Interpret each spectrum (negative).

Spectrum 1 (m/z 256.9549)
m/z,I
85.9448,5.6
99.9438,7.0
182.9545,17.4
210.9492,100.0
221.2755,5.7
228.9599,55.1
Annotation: Reads as inorganic or metal-containing ion. Estimated probability 0.80. The spectrum may be mixed. RT = 21.9 min Collision energy 25.

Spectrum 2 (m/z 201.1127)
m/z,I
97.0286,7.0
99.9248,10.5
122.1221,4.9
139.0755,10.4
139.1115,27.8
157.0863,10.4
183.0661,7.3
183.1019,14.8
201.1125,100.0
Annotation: Ion formula C10H17O4-; adduct and structure open. This scan alone may not settle the call. The spectrum may be mixed. RT = 21.9 min Collision energy 25.

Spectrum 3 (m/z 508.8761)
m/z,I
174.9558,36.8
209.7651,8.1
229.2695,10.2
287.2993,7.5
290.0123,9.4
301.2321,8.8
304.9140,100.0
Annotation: Reads as inorganic or metal-containing ion. Estimated probability 0.65. RT = 21.9 min Collision energy 25.

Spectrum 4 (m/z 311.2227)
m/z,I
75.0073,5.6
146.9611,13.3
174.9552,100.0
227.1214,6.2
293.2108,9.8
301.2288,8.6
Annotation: Tentative composition C18H31O4-. Much of the strong signal is not assigned to this ion. The spectrum may be mixed. RT = 21.9 min Collision energy 25.

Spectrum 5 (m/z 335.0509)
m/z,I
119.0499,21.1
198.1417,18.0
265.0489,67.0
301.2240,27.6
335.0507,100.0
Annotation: Tentatively Bisphenol AF, Oc1ccc(C(c2ccc(O)cc2)(C(F)(F)F)C(F)(F)F)cc1 or a related isomer (C15H10F6O2, [M-H]-). Estimated probability 0.52. RT = 21.9 min Collision energy 25.
Peaks: 119.0499 = C8H7O-; 265.0489 = C14H8F3O2- loss of CHF3; 335.0507 = C15H9F6O2- (precursor)
Candidates for C15H10F6O2 [M-H]-, with the chance of each: Bisphenol AF, Oc1ccc(C(c2ccc(O)cc2)(C(F)(F)F)C(F)(F)F)cc1 0.48; other 0.52

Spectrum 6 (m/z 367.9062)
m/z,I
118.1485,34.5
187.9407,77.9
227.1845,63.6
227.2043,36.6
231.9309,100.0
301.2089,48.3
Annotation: Reads as inorganic or metal-containing ion. This scan alone may not settle the call. Estimated probability 0.78. RT = 21.9 min Collision energy 25.

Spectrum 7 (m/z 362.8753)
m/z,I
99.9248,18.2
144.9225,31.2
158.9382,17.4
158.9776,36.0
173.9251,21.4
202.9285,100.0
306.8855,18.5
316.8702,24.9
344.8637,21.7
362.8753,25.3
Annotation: Reads as inorganic or metal-containing ion. Estimated probability 0.80. RT = 21.9 min Collision energy 25.

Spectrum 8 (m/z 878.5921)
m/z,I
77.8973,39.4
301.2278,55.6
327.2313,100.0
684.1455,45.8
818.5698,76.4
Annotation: Tentative composition C49H85NO10P-. Class: Glycerophospholipids. Estimated probability 0.88. RT = 21.9 min Collision energy 25.
Peaks: 327.2313 = C15H36O5P-; 818.5698 = C47H81NO8P- loss of C2H4O2

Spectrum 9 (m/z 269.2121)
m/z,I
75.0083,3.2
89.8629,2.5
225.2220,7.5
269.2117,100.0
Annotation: Tentative composition C16H29O3-. Estimated probability 0.74. RT = 21.9 min Collision energy 25.
Peaks: 75.0083 = C2H3O3-; 225.2220 = C15H29O- loss of CO2; 269.2117 = C16H29O3- (precursor)

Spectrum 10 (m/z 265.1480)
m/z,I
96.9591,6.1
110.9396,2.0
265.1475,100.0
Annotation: Reads as inorganic or metal-containing ion. This scan alone may not settle the call. Estimated probability 0.78. RT = 21.9 min Collision energy 25.

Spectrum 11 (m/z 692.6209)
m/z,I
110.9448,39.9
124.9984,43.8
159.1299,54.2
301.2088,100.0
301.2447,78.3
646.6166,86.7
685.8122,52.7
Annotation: Tentative composition C43H82NO5-. Much of the strong signal is not assigned to this ion. RT = 22.0 min Collision energy 25.

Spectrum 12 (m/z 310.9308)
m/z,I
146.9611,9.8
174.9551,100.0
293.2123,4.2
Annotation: Reads as inorganic or metal-containing ion. Estimated probability 0.80. The spectrum may be mixed. RT = 22.0 min Collision energy 25.

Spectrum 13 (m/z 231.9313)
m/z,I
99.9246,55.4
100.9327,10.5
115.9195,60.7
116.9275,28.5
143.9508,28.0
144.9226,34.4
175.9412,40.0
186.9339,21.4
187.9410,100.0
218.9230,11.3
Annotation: Reads as inorganic or metal-containing ion. Estimated probability 0.80. RT = 22.0 min Collision energy 25.

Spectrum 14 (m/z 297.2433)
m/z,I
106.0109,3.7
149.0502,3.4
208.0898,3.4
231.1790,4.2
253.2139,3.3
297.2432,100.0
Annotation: Tentative composition C18H33O3-. This scan alone may not settle the call. RT = 22.0 min Collision energy 25.

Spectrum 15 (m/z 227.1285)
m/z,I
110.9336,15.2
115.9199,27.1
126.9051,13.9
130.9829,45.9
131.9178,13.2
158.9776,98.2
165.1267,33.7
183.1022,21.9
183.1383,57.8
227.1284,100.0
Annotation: Tentative composition C12H19O4-. This spectrum alone may not be enough to confirm it. The spectrum may be mixed. RT = 22.0 min Collision energy 25.

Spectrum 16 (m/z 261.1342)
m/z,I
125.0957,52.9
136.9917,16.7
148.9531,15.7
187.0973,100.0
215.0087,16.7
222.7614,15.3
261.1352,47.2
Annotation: Tentative composition C12H21O6-. The spectrum may be mixed. RT = 22.0 min Collision energy 25.

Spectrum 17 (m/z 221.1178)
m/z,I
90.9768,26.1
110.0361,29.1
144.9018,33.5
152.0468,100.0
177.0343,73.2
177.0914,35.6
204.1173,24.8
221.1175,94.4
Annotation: Tentative composition C13H17O3-. This scan alone may not settle the call. The spectrum may be mixed. RT = 22.0 min Collision energy 25.

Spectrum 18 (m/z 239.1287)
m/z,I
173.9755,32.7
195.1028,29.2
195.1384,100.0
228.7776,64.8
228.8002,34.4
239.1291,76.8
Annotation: Tentative composition C13H19O4-. The spectrum may be mixed. RT = 22.0 min Collision energy 25.

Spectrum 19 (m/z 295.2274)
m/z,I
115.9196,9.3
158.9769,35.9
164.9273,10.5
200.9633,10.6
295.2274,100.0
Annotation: Reads as inorganic or metal-containing ion. Estimated probability 0.80. RT = 22.0 min Collision energy 25.

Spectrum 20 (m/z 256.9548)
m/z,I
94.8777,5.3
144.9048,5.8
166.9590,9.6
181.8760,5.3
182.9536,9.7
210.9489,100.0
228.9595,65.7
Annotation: Reads as inorganic or metal-containing ion. Estimated probability 0.80. The spectrum may be mixed. RT = 22.0 min Collision energy 25.

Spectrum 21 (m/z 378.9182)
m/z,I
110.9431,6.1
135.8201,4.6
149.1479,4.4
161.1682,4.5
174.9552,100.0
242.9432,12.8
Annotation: Reads as inorganic or metal-containing ion. This scan alone may not settle the call. Estimated probability 0.78. RT = 22.0 min Collision energy 25.

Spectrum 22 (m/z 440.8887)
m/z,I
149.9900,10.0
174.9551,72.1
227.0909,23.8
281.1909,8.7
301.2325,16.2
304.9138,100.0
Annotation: Reads as inorganic or metal-containing ion. This scan alone may not settle the call. Estimated probability 0.78. RT = 22.0 min Collision energy 25.

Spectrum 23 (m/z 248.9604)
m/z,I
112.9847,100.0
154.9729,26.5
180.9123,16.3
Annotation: Reads as inorganic or metal-containing ion. Estimated probability 0.80. The spectrum may be mixed. RT = 22.0 min Collision energy 25.

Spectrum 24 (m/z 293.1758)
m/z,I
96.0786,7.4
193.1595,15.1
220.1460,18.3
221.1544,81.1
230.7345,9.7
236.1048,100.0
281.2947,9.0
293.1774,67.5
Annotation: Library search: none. Ranked ion formulas (unconfirmed): C17H25O4- (64% of fragment height). If C17H25O4-: fragments: 221.1544 C14H21O2-, 193.1595 C13H21O-. RT = 22.0 min Collision energy 25.

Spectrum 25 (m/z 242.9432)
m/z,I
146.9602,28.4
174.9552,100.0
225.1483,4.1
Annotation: Reads as inorganic or metal-containing ion. This scan alone may not settle the call. Estimated probability 0.78. The spectrum may be mixed. RT = 22.0 min Collision energy 25.

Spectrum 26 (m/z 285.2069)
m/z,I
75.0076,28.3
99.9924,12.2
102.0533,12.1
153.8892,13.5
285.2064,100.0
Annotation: Tentative composition C16H29O4-. RT = 22.0 min Collision energy 25.

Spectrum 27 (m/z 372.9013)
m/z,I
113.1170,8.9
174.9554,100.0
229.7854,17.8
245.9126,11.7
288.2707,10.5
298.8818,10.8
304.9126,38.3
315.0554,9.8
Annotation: Reads as inorganic or metal-containing ion. This scan alone may not settle the call. Estimated probability 0.78. RT = 22.0 min Collision energy 25.

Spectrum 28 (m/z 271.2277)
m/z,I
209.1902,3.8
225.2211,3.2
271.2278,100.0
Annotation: Tentative composition C16H31O3-. This scan alone may not settle the call. Estimated probability 0.86. RT = 22.0 min Collision energy 25.
Peaks: 209.1902 = C14H25O- loss of C2H6O2; 271.2278 = C16H31O3- (precursor)

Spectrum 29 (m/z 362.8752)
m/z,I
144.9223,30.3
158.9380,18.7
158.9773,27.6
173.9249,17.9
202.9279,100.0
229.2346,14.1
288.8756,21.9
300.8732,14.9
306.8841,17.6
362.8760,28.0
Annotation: Reads as inorganic or metal-containing ion. Estimated probability 0.80. RT = 22.0 min Collision energy 25.

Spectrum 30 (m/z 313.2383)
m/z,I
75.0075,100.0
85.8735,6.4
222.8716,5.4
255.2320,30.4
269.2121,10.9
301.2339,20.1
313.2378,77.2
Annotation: C18H33O4-; most likely C18H34O4 as [M-H]-. No structure assigned. RT = 22.0 min Collision energy 25.

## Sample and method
Instrument: Thermo Q Exactive Plus Orbitrap
This injection: run type: pooled QC; method: negative mode, reversed phase C18; material: Liver; chromatography: Reversed phase; ACQUITY UPLC CSH C18 (100 x 2.1mm,1.7um)
Dataset: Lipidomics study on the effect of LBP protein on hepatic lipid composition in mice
